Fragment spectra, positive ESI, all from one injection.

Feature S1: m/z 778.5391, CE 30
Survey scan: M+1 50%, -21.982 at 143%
86.0965/74 = C5H12N+|124.9999/34|184.0734/1000|778.5383/45 = precursor
Result: Ion formula probably C42H78NNaO8P+. Likely class: Glycerophospholipids. This ion alone may not settle the call. Confidence 0.88. RT 4.4 min.

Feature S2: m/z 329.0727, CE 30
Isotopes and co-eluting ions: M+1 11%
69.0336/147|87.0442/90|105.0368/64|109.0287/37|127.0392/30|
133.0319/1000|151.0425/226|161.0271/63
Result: Ranked ion formulas (unconfirmed): C11H21O7S2+ (score 0.51, explains 94%); C14H18ClN2O3S+ (score 0.44, explains 94%). The first would be C11H20O7S2 as [M+H]+. Assuming C11H21O7S2+: assigned ions: 161.0271 C6H9O3S+, 151.0425 C5H11O3S+, 133.0319 C5H9O2S+, 105.0368 C4H9OS+, 87.0442 C4H7O2+, 69.0336 C4H5O+. RT 4.4 min.

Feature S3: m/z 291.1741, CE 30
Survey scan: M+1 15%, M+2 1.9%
60.0811/98 = C3H10N+|84.0809/236 = C5H10N+|85.0285/760 = C4H5O2+|130.1307/49|132.0842/1000 = C6H14NS+|
144.1019/21|232.1624/128|291.1755/262 = precursor
Result: Ion C13H27N2O3S+, likely [M+H]+ of C13H26N2O3S; structure open. Likely class: Carboxylic acids and derivatives. This scan alone may not settle the call. Confidence 0.93. RT 4.4 min.

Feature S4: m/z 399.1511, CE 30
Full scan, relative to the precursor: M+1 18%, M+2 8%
69.0700/139 = C5H9+|95.0856/37|109.1014/24|111.1169/33|121.1013/27|
137.0962/27|139.1118/37|175.1152/45 = C9H19OS+|203.1102/1000 = C10H19O2S+|237.0981/40
Result: Ion formula probably C16H31O7S2+. Confidence 0.51. RT 4.4 min.

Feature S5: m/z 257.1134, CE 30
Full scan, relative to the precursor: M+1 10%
82.0651/36 = C5H8N+|108.0445/112 = C6H6NO+|125.0712/501 = C6H9N2O+|149.0238/26 = C8H5O3+|240.0871/281 = C11H14NO5+ (loss of NH3)|
257.1133/1000 = precursor
Result: Tentatively 1-(beta-Ribofuranosyl)-1,4-dihydronicotinamide, NC(=O)C1=CN(C2OC(CO)C(O)C2O)C=CC1 (C11H16N2O5, [M+H]+). Confidence 0.59. RT 4.5 min.
Chance of each structure for C11H16N2O5 [M+H]+: 1-(beta-Ribofuranosyl)-1,4-dihydronicotinamide, NC(=O)C1=CN(C2OC(CO)C(O)C2O)C=CC1 0.59 | NC(=O)C1=CN(C2(O)COC(CO)C2O)C=CC1 0.03 | not listed 0.38

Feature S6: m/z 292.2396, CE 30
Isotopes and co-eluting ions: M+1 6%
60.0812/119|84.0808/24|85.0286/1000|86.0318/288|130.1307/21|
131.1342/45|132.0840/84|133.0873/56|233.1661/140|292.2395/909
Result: Neutral losses: C3H9N to 233.1661. Small ions: 85.0286 C4H5O2+, 60.0812 C3H10N+. RT 4.5 min.

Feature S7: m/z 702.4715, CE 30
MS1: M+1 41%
86.0966/90 = C5H12N+|125.0000/33|184.0736/1000 = C5H15NO4P+|702.4691/84 = precursor
Result: Ion formula probably C37H69NO9P+. RT 4.5 min.

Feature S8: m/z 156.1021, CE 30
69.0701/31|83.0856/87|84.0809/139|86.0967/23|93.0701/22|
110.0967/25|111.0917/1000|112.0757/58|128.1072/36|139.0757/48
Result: The ion is C8H14NO2+. Much of the strong signal is not assigned to this ion. The spectrum may be mixed. RT 4.5 min.

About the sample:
Sample origin: Arabidopsis thaliana
MS platform: Thermo Q Exactive HF hybrid Orbitrap
This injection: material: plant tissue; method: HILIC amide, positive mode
Title: Arabidopsis Nit1 knockout metabolomics
